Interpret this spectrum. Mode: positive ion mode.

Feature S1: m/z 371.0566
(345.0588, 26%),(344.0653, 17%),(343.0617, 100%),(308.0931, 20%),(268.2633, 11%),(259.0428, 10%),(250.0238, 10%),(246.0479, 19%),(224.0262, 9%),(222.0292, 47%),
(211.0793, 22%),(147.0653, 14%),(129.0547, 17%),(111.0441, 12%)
Best ion formula, uncertain: C17H12ClF4N2O+. (p = 0.83).
Peak assignments: m/z 224.0262 C11H8ClFNO+; m/z 250.0238 C10H8ClF3NO+; m/z 259.0428 C14H9ClFN2+; m/z 308.0931 C16H12F4N2+•; m/z 343.0617 C16H12ClF4N2+
